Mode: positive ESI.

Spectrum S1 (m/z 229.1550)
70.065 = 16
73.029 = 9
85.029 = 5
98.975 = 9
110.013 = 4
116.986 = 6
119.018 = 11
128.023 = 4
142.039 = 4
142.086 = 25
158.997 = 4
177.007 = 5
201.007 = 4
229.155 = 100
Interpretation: Ion formula C11H21N2O3+; adduct and structure open. This scan alone may not settle the call. It comes off at 108 s.

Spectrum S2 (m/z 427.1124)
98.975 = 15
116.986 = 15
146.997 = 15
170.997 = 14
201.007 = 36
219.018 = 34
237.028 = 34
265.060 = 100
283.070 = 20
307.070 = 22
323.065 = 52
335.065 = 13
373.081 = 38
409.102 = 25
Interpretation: Reads as metal adduct ion. Estimated probability 0.82. It comes off at 112 s.

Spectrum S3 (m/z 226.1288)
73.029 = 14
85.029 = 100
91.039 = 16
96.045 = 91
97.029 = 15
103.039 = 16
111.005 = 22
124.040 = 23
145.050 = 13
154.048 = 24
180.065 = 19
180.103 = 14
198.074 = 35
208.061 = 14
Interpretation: Best ion formula, uncertain: C8H20NO6+. Estimated probability 0.71. It comes off at 108 s.
Peaks:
- 73.029 C3H5O2+
- 85.029 C4H5O2+
- 91.039 C3H7O3+
- 97.029 C5H5O2+
- 103.039 C4H7O3+
- 145.050 C6H9O4+ (C2H11NO2 lost)

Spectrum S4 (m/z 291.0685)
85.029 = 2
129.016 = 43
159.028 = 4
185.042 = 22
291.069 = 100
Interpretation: Ion C9H16NaO9+, likely [M+Na]+ of C9H16O9; structure open. Estimated probability 0.86. It comes off at 110 s.
Candidates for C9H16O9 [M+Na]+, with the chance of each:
- 2-(beta-mannosyl)-glyceric acid, O=C(O)C(CO)OC1OC(CO)C(O)C(O)C1O: 21%
- beta-mannosylglycerate, O=C(OC1OC(CO)C(O)C(O)C1O)C(O)CO: 8%
- other: 71%
Peaks:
- 85.029 C4H5O2+
- 129.016 C3H6NaO4+
- 185.042 C6H10NaO5+
- 291.069 C9H16NaO9+ (precursor)

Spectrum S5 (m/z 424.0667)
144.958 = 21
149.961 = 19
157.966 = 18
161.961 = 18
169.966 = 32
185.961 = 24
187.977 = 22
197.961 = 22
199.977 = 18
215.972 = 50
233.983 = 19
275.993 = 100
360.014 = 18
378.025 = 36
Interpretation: Reads as inorganic or metal-containing ion. Estimated probability 0.80. It comes off at 114 s.

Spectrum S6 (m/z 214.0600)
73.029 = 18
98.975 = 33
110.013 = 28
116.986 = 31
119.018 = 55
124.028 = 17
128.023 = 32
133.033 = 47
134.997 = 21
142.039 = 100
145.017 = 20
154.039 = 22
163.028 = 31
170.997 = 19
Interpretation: Mass differences fit C2H4O2 to 154.039. By mass alone: 73.029 C3H5O2+. It comes off at 109 s.

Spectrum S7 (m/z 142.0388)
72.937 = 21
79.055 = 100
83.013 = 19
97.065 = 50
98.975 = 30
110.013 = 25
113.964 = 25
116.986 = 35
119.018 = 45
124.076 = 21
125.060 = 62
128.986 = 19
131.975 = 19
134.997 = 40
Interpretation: Mass differences fit CH4O to 110.013. By mass alone: 83.013 C4H3O2+, 79.055 C6H7+. It comes off at 112 s.

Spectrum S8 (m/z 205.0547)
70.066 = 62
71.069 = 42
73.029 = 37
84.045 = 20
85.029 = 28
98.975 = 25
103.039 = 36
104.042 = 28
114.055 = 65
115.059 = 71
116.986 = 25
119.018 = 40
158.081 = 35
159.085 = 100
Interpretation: By mass alone: 103.039 C4H7O3+, 85.029 C4H5O2+, 73.029 C3H5O2+. It comes off at 107 s.

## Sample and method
Species named by the depositors: Solanum lycopersicum
Mass spectrometer: Q Exactive
Extract: methanol-water (1:1)
Material: soil
Method: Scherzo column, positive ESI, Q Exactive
Study: Tomato Endophyte Positive Mode
Keywords: Tomato, Endophyte
Accession: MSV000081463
